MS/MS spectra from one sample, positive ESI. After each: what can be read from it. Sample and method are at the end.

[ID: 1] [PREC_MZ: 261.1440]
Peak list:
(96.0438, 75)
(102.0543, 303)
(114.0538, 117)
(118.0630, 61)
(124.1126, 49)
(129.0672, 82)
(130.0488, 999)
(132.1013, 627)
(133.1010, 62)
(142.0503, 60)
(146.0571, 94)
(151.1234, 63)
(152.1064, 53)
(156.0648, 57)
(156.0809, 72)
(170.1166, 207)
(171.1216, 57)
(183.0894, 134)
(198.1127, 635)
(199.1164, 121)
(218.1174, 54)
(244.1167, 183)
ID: Ion C11H21N2O5+, likely [M+H]+ of C11H20N2O5; structure open. Likely class: Carboxylic acids and derivatives. (p = 0.80). Retention 1.7 min.
Possible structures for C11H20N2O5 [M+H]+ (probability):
  gamma-Glu-Ile, CCC(C)C(NC(=O)CCC(N)C(=O)O)C(=O)O, p=0.30
  2-[[(4S)-4-amino-4-carboxybutanoyl]amino]hexanoic acid, CCCCC(NC(=O)CCC(N)C(=O)O)C(=O)O, p=0.22
  gamma-Glutamylleucine, CC(C)CC(NC(=O)CCC(N)C(=O)O)C(=O)O, p=0.10
  none of these, p=0.38
Assigned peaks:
  244.1167 C11H18NO5+ (NH3 lost)
  198.1127 C10H16NO3+ (CH5NO2 lost)
  170.1166 C9H16NO2+ (C2H5NO3 lost)
  156.0648 C7H10NO3+ (C4H11NO2 lost)
  152.1064 C9H14NO+ (C2H7NO4 lost)
  151.1234 C9H15N2+ (C2H6O5 lost)
  142.0503 C6H8NO3+ (C5H13NO2 lost)
  132.1013 C6H14NO2+ (C5H7NO3 lost)
  130.0488 C5H8NO3+ (C6H13NO2 lost)
  124.1126 C8H14N+ (C3H7NO5 lost)
  118.0630 C8H8N+ (C3H13NO5 lost)
  114.0538 C5H8NO2+ (C6H13NO3 lost)
  102.0543 C4H8NO2+ (C7H13NO3 lost)
  96.0438 C5H6NO+ (C6H15NO4 lost)

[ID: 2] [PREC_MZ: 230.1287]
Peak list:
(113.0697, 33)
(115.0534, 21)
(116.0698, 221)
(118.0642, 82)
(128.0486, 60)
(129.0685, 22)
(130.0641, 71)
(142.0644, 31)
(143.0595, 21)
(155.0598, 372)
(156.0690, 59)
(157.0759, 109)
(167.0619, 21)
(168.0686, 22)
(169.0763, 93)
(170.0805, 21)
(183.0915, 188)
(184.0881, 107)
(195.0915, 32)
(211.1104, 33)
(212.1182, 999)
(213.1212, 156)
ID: Neutral losses: H2O to 212.1182, C2H6O to 184.0881. Tentative formulas, best first: C13H16N3O+ (84% of fragment height). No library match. Retention 1.6 min.

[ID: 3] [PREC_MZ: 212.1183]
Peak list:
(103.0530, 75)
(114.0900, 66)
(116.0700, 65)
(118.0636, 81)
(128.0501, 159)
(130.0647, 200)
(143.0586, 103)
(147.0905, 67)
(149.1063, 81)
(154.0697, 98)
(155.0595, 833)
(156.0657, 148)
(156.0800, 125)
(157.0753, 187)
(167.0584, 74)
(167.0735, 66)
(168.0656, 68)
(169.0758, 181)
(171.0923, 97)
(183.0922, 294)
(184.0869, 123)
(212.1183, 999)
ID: Neutral losses: C2H4 to 184.0869. Tentative formulas, best first: C13H14N3+ (92% of fragment height). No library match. Retention 1.7 min.

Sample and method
Source: Photorhabdus or Xenorhabdus
Acquired on: impact
Preparation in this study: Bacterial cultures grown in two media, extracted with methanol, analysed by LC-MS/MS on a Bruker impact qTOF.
Material: bacterial culture extract
Extract: methanol
Method: Bruker impact qTOF LC-MS/MS
Data set: PhotoXeno Thai screen
Tags: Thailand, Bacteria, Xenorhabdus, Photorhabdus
